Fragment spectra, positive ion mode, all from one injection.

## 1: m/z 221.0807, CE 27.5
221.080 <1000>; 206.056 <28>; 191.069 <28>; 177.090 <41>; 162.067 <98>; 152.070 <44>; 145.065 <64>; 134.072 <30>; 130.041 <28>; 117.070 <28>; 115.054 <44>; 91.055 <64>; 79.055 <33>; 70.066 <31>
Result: Losses from the precursor: CH2O to 191.069, CO2 to 177.090. Fragments with one fitting formula: 117.070 C9H9+, 115.054 C9H7+, 91.055 C7H7+, 79.055 C6H7+, 70.066 C4H8N+. Often a marker: 91.055 (benzyl or tropylium), 70.066 (proline immonium); isomers are possible. No confident formula. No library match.

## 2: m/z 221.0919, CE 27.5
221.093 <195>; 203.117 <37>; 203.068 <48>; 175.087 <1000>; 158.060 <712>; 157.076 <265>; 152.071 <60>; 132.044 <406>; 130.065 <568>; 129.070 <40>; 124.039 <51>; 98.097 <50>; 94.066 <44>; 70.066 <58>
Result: [M+H]+ of C11H12N2O3; best candidate, uncertain: Oxindolylalanine, NC(CC1C(=O)Nc2ccccc21)C(=O)O. (p = 0.62).
Ranked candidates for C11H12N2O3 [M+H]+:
- Oxindolylalanine, NC(CC1C(=O)Nc2ccccc21)C(=O)O: 62%
- O=C(O)C1CC2c3ccccc3NOC2N1: 4%
- 2-(3-amino-2-oxo-3,4-dihydro-1H-quinolin-4-yl)acetic acid, NC1C(=O)Nc2ccccc2C1CC(=O)O: 4%
- O=C(O)C1CC2(O)c3ccccc3NC2N1: 3%
- none of these: 27%
Peak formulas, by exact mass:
- 221.093 C11H13N2O3+ (precursor)
- 175.087 C10H11N2O+ loss of CH2O2
- 158.060 C10H8NO+ loss of CH5NO2
- 157.076 C10H9N2+ loss of CH2O2 + H2O
- 152.071 C8H10NO2+ loss of C3H3NO
- 132.044 C8H6NO+ loss of C3H7NO2
- 130.065 C9H8N+ loss of C2H5NO3
- 129.070 C10H9+ loss of CH4N2O3
- 124.039 C6H6NO2+ loss of C5H7NO
- 94.066 C6H8N+ loss of C5H5NO3
- 70.066 C4H8N+ loss of C7H5NO3

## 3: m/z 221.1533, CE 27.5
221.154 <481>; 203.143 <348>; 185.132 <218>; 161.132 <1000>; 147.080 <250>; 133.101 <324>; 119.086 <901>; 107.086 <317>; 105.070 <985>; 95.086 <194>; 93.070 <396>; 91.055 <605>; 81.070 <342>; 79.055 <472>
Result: Losses from the precursor: H2O to 203.143, 2 H2O to 185.132, C2H4O2 to 161.132. Fragments with one fitting formula: 161.132 C12H17+, 133.101 C10H13+, 119.086 C9H11+, 107.086 C8H11+, 105.070 C8H9+, 95.086 C7H11+, 93.070 C7H9+, 91.055 C7H7+, 81.070 C6H9+, 79.055 C6H7+. Often a marker: 91.055 (benzyl or tropylium); isomers are possible. No confident formula. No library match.

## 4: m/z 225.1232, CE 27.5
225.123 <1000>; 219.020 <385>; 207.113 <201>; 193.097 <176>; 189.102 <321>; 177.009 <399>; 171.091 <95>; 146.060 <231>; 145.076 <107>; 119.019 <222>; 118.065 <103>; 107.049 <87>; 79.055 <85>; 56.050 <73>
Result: Likely formula C11H16N2O3 ([M+H]+, ion C11H17N2O3+). (p = 0.82).
Peak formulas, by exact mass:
- 225.123 C11H17N2O3+ (precursor)
- 207.113 C11H15N2O2+ loss of H2O
- 193.097 C10H13N2O2+ loss of CH4O
- 189.102 C11H13N2O+ loss of 2 H2O
- 171.091 C11H11N2+ loss of 3 H2O
- 146.060 C9H8NO+ loss of C2H9NO2
- 145.076 C9H9N2+ loss of C2H8O3
- 118.065 C8H8N+ loss of C3H9NO3
- 107.049 C7H7O+ loss of C4H10N2O2
- 79.055 C6H7+ loss of C5H10N2O3
- 56.050 C3H6N+ loss of C8H11NO3

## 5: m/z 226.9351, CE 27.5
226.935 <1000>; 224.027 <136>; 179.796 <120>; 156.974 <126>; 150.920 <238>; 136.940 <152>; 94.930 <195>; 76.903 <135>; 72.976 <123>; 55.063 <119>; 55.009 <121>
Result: Reads as inorganic or metal-containing ion. (p = 0.65).

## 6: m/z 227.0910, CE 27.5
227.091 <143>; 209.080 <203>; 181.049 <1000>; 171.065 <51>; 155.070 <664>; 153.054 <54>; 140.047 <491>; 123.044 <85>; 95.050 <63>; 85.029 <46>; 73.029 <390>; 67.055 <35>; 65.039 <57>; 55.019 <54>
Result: [M+H]+ of C11H14O5, probably COc1cc(C(=O)CCO)cc(OC)c1O. Likely class: Organooxygen compounds. (p = 0.72).
Ranked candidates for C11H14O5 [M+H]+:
- COc1cc(C(=O)CCO)cc(OC)c1O: 72%
- none of these: 28%
Peak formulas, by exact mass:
- 227.091 C11H15O5+ (precursor)
- 209.080 C11H13O4+ loss of H2O
- 181.049 C9H9O4+ loss of C2H6O
- 171.065 C8H11O4+ loss of C3H4O
- 155.070 C8H11O3+ (piece *c1cc(OC)c(O)c(OC)c1)
- 153.054 C8H9O3+ (piece *c1cc(OC)c(O)c(OC)c1)
- 140.047 C7H8O3+•
- 123.044 C7H7O2+ loss of C4H8O3
- 95.050 C6H7O+ loss of C5H8O4
- 85.029 C4H5O2+ loss of C7H10O3
- 73.029 C3H5O2+ loss of C8H10O3
- 65.039 C5H5+ loss of C6H10O5
- 55.019 C3H3O+ loss of C8H12O4

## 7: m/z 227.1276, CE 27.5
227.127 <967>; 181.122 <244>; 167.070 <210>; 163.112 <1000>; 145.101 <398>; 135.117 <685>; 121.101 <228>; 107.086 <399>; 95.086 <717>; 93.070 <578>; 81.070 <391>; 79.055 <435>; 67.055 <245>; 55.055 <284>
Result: Likely formula C12H18O4 ([M+H]+, ion C12H19O4+). (p = 0.86).
Peak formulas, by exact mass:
- 227.127 C12H19O4+ (precursor)
- 181.122 C11H17O2+ loss of CH2O2
- 167.070 C9H11O3+ loss of C3H8O
- 163.112 C11H15O+ loss of CH2O2 + H2O
- 145.101 C11H13+ loss of CH6O4
- 135.117 C10H15+ loss of C2H4O4
- 121.101 C9H13+ loss of C3H6O4
- 107.086 C8H11+ loss of C4H8O4
- 95.086 C7H11+ loss of C5H8O4
- 93.070 C7H9+ loss of C5H10O4
- 81.070 C6H9+ loss of C6H10O4
- 79.055 C6H7+ loss of C6H12O4
- 67.055 C5H7+ loss of C7H12O4
- 55.055 C4H7+ loss of C8H12O4

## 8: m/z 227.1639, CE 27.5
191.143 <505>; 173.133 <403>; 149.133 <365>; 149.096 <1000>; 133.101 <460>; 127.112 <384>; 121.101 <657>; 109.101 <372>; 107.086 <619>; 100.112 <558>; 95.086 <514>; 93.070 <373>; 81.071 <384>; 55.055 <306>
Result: Losses from the precursor: 2 H2O to 191.143, 3 H2O to 173.133. Fragments with one fitting formula: 149.133 C11H17+, 127.112 C8H15O+, 121.101 C9H13+, 109.101 C8H13+, 107.086 C8H11+, 95.086 C7H11+, 93.070 C7H9+, 81.071 C6H9+, 55.055 C4H7+. No confident formula. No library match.

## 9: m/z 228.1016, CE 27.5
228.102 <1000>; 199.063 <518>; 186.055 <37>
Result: Likely formula C14H13NO2 ([M+H]+, ion C14H14NO2+). (p = 0.77).
Ranked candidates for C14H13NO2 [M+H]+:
- 1-propyl-2H-[1]benzofuro[3,2-c]pyridin-3-one, CCCc1[nH]c(=O)cc2oc3ccccc3c12: 14%
- 5-(furan-2-yl)-2-propyl-1,3-benzoxazole, CCCc1nc2cc(-c3ccco3)ccc2o1: 3%
- none of these: 83%
Peak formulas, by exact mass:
- 228.102 C14H14NO2+ (precursor)
- 199.063 C12H9NO2+•
- 186.055 C11H8NO2+ loss of C3H6

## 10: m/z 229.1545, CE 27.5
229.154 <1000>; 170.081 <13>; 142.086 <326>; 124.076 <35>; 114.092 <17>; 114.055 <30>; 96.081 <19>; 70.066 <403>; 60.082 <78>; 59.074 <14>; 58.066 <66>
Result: [M]+ of C11H21N2O3; best candidate, uncertain: Tmap, CC(C(=O)N1CCCC1C(=O)[O-])[N+](C)(C)C. (p = 0.70).
Ranked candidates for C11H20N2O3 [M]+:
- Tmap, CC(C(=O)N1CCCC1C(=O)[O-])[N+](C)(C)C: 70%
- none of these: 30%
Peak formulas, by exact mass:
- 229.154 C11H21N2O3+ (precursor)
- 142.086 C7H12NO2+ loss of C4H9NO
- 124.076 C7H10NO+ loss of C4H11NO2
- 114.092 C6H12NO+ loss of C5H9NO2
- 114.055 C5H8NO2+ loss of C6H13NO
- 96.081 C6H10N+ loss of C5H11NO3
- 70.066 C4H8N+ loss of C7H13NO3
- 60.082 C3H10N+ loss of C8H11NO3
- 58.066 C3H8N+ loss of C8H13NO3

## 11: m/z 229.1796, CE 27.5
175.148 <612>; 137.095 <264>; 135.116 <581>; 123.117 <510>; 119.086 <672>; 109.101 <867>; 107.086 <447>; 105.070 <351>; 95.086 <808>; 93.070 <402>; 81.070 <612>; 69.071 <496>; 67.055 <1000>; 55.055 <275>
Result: Losses from the precursor: 3 H2O to 175.148. Fragments with one fitting formula: 123.117 C9H15+, 109.101 C8H13+, 95.086 C7H11+, 81.070 C6H9+, 69.071 C5H9+, 67.055 C5H7+, 55.055 C4H7+. No confident formula. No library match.

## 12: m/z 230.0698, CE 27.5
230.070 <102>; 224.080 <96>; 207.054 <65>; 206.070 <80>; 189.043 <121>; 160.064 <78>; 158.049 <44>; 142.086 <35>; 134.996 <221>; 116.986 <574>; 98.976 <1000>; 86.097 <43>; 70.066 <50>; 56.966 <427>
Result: Reads as calcium adduct ion (CaC8H16NO4+). (p = 0.90).

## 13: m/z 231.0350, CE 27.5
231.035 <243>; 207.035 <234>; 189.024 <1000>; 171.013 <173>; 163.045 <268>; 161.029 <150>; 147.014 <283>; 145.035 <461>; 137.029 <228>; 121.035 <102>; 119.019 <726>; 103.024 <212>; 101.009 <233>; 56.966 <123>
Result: Losses from the precursor: C2H2O to 189.024, C2H4O2 to 171.013, C3H2O3 to 145.035. No confident formula. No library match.

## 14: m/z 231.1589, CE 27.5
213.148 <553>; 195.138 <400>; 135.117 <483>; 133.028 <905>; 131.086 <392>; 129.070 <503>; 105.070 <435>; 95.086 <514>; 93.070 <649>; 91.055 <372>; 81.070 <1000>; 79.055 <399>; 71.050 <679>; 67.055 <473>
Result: Likely formula C12H22O4 ([M+H]+, ion C12H23O4+). (p = 0.80).
Ranked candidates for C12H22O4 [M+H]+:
- Dodecanedioic acid, O=C(O)CCCCCCCCCCC(=O)O: 26%
- none of these: 74%
Peak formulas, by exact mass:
- 213.148 C12H21O3+ loss of H2O
- 195.138 C12H19O2+ loss of 2 H2O
- 135.117 C10H15+ loss of C2H8O4
- 131.086 C10H11+ loss of C2H12O4
- 129.070 C10H9+ loss of C2H14O4
- 105.070 C8H9+ loss of C4H14O4
- 95.086 C7H11+ loss of C5H12O4
- 93.070 C7H9+ loss of C5H14O4
- 91.055 C7H7+ loss of C5H16O4
- 81.070 C6H9+ loss of C6H14O4
- 79.055 C6H7+ loss of C6H16O4
- 71.050 C4H7O+ loss of C8H16O3
- 67.055 C5H7+ loss of C7H16O4

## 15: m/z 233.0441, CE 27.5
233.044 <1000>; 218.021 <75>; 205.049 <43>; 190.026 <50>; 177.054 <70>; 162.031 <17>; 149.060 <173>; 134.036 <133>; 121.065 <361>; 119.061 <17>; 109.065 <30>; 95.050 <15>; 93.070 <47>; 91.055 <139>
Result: Ion formula C12H9O5+; adduct and structure open.

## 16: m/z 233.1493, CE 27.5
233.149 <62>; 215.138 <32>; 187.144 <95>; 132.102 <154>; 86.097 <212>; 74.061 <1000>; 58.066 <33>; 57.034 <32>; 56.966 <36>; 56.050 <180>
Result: Likely formula C10H20N2O4 ([M+H]+, ion C10H21N2O4+). Likely class: Carboxylic acids and derivatives. (p = 0.99).
Ranked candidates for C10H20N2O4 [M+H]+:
- Threonylleucine, CC(C)CC(NC(=O)C(N)C(C)O)C(=O)O: 30%
- Thr-Ile, CCC(C)C(NC(=O)C(N)C(C)O)C(=O)O: 10%
- none of these: 60%
Peak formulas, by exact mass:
- 233.149 C10H21N2O4+ (precursor)
- 187.144 C9H19N2O2+ loss of CH2O2
- 132.102 C6H14NO2+ loss of C4H7NO2
- 86.097 C5H12N+ loss of C5H9NO4
- 74.061 C3H8NO+ loss of C7H13NO3
- 56.050 C3H6N+ loss of C7H15NO4

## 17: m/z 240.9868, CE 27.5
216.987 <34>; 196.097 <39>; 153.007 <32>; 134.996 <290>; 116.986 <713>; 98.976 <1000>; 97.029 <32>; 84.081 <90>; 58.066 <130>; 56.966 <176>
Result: Reads as inorganic or metal-containing ion. (p = 0.80).

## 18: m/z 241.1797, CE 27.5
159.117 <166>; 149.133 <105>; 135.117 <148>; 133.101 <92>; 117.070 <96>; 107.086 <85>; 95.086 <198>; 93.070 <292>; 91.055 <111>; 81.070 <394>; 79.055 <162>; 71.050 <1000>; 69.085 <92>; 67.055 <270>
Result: Likely formula C14H24O3 ([M+H]+, ion C14H25O3+). (p = 0.86).
Ranked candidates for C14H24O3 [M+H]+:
- methyl 12-methoxydodeca-9,11-dienoate, COC=CC=CCCCCCCCC(=O)OC: 21%
- none of these: 79%
Peak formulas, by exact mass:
- 159.117 C12H15+ loss of C2H10O3
- 149.133 C11H17+ loss of C3H8O3
- 135.117 C10H15+ loss of C4H10O3
- 117.070 C9H9+ loss of C5H16O3
- 107.086 C8H11+ loss of C6H14O3
- 95.086 C7H11+ loss of C7H14O3
- 93.070 C7H9+ loss of C7H16O3
- 91.055 C7H7+ loss of C7H18O3
- 81.070 C6H9+ loss of C8H16O3
- 79.055 C6H7+ loss of C8H18O3
- 71.050 C4H7O+ loss of C10H18O2
- 67.055 C5H7+ loss of C9H18O3

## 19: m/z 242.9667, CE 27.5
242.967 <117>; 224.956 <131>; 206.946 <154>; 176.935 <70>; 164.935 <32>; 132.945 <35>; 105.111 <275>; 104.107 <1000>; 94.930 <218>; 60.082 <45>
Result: Losses from the precursor: H2O to 224.956, 2 H2O to 206.946. No confident formula. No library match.

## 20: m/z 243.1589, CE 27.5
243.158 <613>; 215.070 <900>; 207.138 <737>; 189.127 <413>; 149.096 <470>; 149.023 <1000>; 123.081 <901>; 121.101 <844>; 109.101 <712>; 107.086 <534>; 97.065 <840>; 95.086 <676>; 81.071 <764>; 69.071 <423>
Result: Losses from the precursor: 2 H2O to 207.138, 3 H2O to 189.127. Fragments with one fitting formula: 123.081 C8H11O+, 121.101 C9H13+, 109.101 C8H13+, 107.086 C8H11+, 97.065 C6H9O+, 95.086 C7H11+, 81.071 C6H9+, 69.071 C5H9+. No confident formula. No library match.

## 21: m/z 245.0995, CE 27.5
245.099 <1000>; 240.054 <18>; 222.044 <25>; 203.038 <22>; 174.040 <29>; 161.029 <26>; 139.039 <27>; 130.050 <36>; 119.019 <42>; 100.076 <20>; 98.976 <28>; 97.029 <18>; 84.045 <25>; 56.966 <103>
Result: Fragments with one fitting formula: 100.076 C5H10NO+, 84.045 C4H6NO+. Often a marker: 84.045 (glutamate or glutamine fragment); isomers are possible. No confident formula. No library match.

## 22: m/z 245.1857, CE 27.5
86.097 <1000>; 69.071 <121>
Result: Tentatively H-Leu-Ile-OH, CCC(C)C(NC(=O)C(N)CC(C)C)C(=O)O or a related isomer (C12H24N2O3, [M+H]+). (p = 0.52).
Ranked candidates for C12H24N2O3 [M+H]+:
- Isoleucylisoleucine, CCC(C)C(N)C(=O)NC(C(=O)O)C(C)CC: 6%
- Leucylleucine, CC(C)CC(N)C(=O)NC(CC(C)C)C(=O)O: 5%
- H-Leu-Ile-OH, CCC(C)C(NC(=O)C(N)CC(C)C)C(=O)O: 5%
- H-Ile-Leu-OH, CCC(C)C(N)C(=O)NC(CC(C)C)C(=O)O: 4%
- none of these: 80%
Peak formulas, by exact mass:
- 86.097 C5H12N+ loss of C7H13NO3
- 69.071 C5H9+ loss of C7H16N2O3

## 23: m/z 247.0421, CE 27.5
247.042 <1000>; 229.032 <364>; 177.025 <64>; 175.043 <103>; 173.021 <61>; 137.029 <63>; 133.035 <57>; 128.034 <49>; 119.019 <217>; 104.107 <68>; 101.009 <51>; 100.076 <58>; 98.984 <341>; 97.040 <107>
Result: Ion formula probably C7H12NaO8+. The call may need more than this one scan.

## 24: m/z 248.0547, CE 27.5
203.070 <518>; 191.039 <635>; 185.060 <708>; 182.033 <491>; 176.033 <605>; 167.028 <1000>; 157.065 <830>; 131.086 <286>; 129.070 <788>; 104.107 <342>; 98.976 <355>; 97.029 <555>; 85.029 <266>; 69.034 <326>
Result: Fragments with one fitting formula: 97.029 C5H5O2+, 85.029 C4H5O2+, 69.034 C4H5O+. No confident formula. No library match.

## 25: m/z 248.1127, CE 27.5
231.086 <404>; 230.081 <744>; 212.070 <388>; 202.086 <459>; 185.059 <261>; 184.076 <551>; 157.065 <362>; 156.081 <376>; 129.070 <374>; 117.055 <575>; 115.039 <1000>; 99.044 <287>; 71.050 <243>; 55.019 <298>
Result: Losses from the precursor: NH3 to 231.086. Fragments with one fitting formula: 117.055 C5H9O3+, 115.039 C5H7O3+, 99.044 C5H7O2+, 71.050 C4H7O+. No confident formula. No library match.

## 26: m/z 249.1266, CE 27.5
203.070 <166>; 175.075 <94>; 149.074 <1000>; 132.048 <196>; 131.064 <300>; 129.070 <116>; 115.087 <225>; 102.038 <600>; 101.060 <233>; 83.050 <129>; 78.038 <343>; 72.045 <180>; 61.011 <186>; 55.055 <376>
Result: Likely formula C10H20N2O3S ([M+H]+, ion C10H21N2O3S+). (p = 0.83).
Peak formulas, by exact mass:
- 149.074 C5H13N2OS+ loss of C5H8O2
- 132.048 C5H10NOS+ loss of C5H11NO2
- 131.064 C5H11N2S+ loss of C5H10O3
- 129.070 C10H9+ loss of H12N2O3S
- 115.087 C5H11N2O+ loss of C5H10O2S
- 102.038 C4H8NS+ loss of C6H13NO3
- 101.060 C5H9O2+ loss of C5H12N2OS
- 83.050 C5H7O+ loss of C5H14N2O2S
- 78.038 C2H8NS+ loss of C8H13NO3
- 72.045 C3H6NO+ loss of C7H15NO2S
- 61.011 C2H5S+ loss of C8H16N2O3
- 55.055 C4H7+ loss of C6H14N2O3S

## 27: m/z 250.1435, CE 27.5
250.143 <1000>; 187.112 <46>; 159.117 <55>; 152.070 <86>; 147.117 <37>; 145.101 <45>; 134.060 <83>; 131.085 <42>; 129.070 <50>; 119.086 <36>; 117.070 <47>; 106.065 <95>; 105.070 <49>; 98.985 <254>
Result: Ion formula C14H20NO3+; adduct and structure open. (p = 0.94).
Peak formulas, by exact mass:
- 250.143 C14H20NO3+ (precursor)
- 187.112 C13H15O+ loss of CH5NO2
- 159.117 C12H15+ loss of C2H5NO3
- 152.070 C8H10NO2+ loss of C6H10O
- 147.117 C11H15+ loss of C3H5NO3
- 145.101 C11H13+ loss of C3H7NO3
- 134.060 C8H8NO+ loss of C6H12O2
- 131.085 C10H11+ loss of C4H9NO3
- 129.070 C10H9+ loss of C4H11NO3
- 119.086 C9H11+ loss of C5H9NO3
- 117.070 C9H9+ loss of C5H11NO3
- 106.065 C7H8N+ loss of C7H12O3
- 105.070 C8H9+ loss of C6H11NO3

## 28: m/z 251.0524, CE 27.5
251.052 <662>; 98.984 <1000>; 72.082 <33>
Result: Candidate ion formulas, none certain: C7H16KO7+ (69% of fragment height); C10H12NaO6+ (69% of fragment height). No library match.

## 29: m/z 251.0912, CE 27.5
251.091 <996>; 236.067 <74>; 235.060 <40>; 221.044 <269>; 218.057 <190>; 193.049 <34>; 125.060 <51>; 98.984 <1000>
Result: Ion formula probably C13H15O5+.

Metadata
Study organism: Clematis chinensis
Acquired on: Q Exactive
Data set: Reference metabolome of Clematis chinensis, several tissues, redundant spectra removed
